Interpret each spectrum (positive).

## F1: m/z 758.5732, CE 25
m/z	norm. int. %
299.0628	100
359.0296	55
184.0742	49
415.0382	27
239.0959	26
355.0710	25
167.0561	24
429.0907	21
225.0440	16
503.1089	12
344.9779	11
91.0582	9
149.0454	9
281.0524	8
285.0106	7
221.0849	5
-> Ion formula C42H81NO8P+; adduct and structure open. The spectrum may be mixed. Retention time: 737 s.

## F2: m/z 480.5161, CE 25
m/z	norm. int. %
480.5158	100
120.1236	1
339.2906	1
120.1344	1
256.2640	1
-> Ion formula C32H66NO+; adduct and structure open. This scan alone may not settle the call. Retention time: 737 s.

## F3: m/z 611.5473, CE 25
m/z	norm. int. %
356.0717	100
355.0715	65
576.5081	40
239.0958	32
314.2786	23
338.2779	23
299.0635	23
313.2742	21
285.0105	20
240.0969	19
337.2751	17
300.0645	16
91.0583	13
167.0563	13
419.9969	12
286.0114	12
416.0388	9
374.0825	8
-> Ion formula C37H72NO5+; adduct and structure open. What was isolated is the M+1 isotope of that ion. Retention time: 737 s.

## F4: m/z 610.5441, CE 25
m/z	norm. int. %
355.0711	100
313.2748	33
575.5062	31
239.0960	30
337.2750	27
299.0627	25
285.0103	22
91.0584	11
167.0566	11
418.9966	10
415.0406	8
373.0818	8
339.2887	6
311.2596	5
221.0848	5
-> Ion formula C37H72NO5+; adduct and structure open. Much of the strong signal is not assigned to this ion. Retention time: 738 s.

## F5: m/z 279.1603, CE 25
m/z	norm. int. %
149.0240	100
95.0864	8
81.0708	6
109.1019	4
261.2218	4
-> C16H23O4+; most likely C16H22O4 as [M+H]+. No structure assigned. Class: Benzene and substituted derivatives. Confidence 0.96. Retention time: 738 s.
Peaks:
  149.0240 C8H5O3+
  109.1019 C8H13+
  95.0864 C7H11+
  81.0708 C6H9+
Ranked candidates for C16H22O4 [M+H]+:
  Dibutyl phthalate, CCCCOC(=O)c1ccccc1C(=O)OCCCC (0.30)
  Diisobutyl phthalate, CC(C)COC(=O)c1ccccc1C(=O)OCC(C)C (0.07)
  MEHP, CCCCC(CC)COC(=O)c1ccccc1C(=O)O (0.05)
  other (0.58)

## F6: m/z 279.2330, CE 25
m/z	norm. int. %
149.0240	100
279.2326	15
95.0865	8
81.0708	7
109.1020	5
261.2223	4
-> Ion formula C18H31O2+; adduct and structure open. May be an in-source fragment. Much of the strong signal is not assigned to this ion. The spectrum may be mixed. Retention time: 738 s.

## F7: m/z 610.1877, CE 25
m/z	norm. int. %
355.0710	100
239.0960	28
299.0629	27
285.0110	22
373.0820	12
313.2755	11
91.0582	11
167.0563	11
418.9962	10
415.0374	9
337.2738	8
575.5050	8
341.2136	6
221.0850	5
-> Reads as siloxane background ion. Confidence 0.95. The spectrum may be mixed. Retention time: 739 s.

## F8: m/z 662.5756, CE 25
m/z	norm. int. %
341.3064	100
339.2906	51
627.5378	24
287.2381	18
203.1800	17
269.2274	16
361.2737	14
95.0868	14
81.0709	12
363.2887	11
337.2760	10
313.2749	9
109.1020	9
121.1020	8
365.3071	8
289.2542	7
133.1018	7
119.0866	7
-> Best ion formula, uncertain: C41H76NO5+. Retention time: 739 s.

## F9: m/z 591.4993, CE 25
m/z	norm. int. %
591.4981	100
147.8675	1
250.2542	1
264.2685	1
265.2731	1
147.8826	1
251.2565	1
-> Ion formula C35H68NaO5+; adduct and structure open. This scan alone may not settle the call. Retention time: 739 s.

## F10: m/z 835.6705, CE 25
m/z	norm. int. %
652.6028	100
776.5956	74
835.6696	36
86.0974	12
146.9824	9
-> Ion formula C47H93N2NaO6P+; adduct and structure open. Retention time: 740 s.

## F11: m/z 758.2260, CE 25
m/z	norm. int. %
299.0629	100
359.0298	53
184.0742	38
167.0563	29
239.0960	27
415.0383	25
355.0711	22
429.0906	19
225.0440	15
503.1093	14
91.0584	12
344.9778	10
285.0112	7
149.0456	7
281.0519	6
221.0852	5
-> Reads as siloxane background ion. Confidence 0.95. Retention time: 740 s.

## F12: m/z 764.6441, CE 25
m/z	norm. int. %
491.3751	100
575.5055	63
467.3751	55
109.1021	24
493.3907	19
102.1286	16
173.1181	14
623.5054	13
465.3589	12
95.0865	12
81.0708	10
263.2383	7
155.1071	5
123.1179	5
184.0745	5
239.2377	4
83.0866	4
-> Best ion formula, uncertain: C46H86NO7+. This scan alone may not settle the call. Retention time: 741 s.

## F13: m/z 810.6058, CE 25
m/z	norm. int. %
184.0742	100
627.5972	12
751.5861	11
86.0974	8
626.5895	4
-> C46H85NO8P+; most likely C46H84NO8P as [M+H]+. No structure assigned. Class: Glycerophospholipids. Confidence 0.90. Retention time: 742 s.
Peaks:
  627.5972 C39H79O5+
  184.0742 C5H15NO4P+
  86.0974 C5H12N+

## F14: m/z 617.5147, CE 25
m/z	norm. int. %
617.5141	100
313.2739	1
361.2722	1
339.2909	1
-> Ion formula C37H70NaO5+; adduct and structure open. This scan alone may not settle the call. Retention time: 743 s.

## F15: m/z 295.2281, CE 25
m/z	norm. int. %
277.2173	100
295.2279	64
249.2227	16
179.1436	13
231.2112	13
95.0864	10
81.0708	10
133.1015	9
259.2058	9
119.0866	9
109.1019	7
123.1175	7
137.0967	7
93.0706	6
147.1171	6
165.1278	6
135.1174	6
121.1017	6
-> C18H31O3+; most likely C18H30O3 as [M+H]+. No structure assigned. Retention time: 744 s.

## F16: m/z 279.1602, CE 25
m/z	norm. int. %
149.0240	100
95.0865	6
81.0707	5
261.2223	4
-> C16H23O4+; most likely C16H22O4 as [M+H]+. No structure assigned. Class: Benzene and substituted derivatives. Confidence 0.96. Retention time: 744 s.
Peaks:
  149.0240 C8H5O3+
  95.0865 C7H11+
  81.0707 C6H9+
Ranked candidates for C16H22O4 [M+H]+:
  Dibutyl phthalate, CCCCOC(=O)c1ccccc1C(=O)OCCCC (0.30)
  Diisobutyl phthalate, CC(C)COC(=O)c1ccccc1C(=O)OCC(C)C (0.07)
  MEHP, CCCCC(CC)COC(=O)c1ccccc1C(=O)O (0.05)
  other (0.58)

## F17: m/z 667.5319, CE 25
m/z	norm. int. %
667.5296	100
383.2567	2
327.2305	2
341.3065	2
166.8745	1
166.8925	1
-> Ion formula C41H72NaO5+; adduct and structure open. This ion alone may not settle the call. Retention time: 744 s.

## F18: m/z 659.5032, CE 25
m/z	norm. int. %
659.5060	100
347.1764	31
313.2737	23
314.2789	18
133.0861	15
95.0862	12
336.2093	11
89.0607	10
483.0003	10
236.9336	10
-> Ion formula C39H72KO5+; adduct and structure open. This ion alone may not settle the call. Retention time: 750 s.

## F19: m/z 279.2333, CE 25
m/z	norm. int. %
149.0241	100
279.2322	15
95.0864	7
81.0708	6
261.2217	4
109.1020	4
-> Ion formula C18H31O2+; adduct and structure open. Much of the strong signal is not assigned to this ion. The spectrum may be mixed. Retention time: 751 s.

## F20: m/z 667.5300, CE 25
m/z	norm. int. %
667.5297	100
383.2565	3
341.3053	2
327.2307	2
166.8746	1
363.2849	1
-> Ion formula C41H72NaO5+; adduct and structure open. This ion alone may not settle the call. The spectrum may be mixed. Retention time: 751 s.

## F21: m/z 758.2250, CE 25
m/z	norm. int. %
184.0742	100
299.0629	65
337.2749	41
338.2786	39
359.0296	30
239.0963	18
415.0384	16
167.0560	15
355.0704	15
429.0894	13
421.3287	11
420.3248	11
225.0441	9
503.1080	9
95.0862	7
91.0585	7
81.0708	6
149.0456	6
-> Reads as siloxane background ion. Confidence 0.95. The spectrum may be mixed. Retention time: 752 s.

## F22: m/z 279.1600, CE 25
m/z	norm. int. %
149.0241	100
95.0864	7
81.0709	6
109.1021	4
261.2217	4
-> C16H23O4+; most likely C16H22O4 as [M+H]+. No structure assigned. Confidence 0.96. Retention time: 752 s.
Peaks:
  149.0241 C8H5O3+
  109.1021 C8H13+
  95.0864 C7H11+
  81.0709 C6H9+
Ranked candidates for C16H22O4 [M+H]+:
  Dibutyl phthalate, CCCCOC(=O)c1ccccc1C(=O)OCCCC (0.30)
  Diisobutyl phthalate, CC(C)COC(=O)c1ccccc1C(=O)OCC(C)C (0.07)
  MEHP, CCCCC(CC)COC(=O)c1ccccc1C(=O)O (0.05)
  other (0.58)

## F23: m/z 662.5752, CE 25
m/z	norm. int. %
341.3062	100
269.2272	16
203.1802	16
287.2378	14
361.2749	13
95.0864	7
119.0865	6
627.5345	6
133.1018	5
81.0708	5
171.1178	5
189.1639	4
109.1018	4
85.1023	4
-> Best ion formula, uncertain: C41H76NO5+. Retention time: 752 s.

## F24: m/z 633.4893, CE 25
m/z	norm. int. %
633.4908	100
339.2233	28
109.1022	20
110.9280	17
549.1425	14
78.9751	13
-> Ion formula C37H70KO5+; adduct and structure open. This ion alone may not settle the call. Retention time: 753 s.

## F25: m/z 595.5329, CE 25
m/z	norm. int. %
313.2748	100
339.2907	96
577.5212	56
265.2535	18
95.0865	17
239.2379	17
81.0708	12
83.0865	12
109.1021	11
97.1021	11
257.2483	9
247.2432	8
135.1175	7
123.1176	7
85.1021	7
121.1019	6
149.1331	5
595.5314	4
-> Ion formula C37H71O5+; adduct and structure open. Retention time: 753 s.

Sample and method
Acquired on: Thermo Q Exactive Plus Orbitrap
Method: positive mode, reversed phase C18
Run type: pooled QC
Sample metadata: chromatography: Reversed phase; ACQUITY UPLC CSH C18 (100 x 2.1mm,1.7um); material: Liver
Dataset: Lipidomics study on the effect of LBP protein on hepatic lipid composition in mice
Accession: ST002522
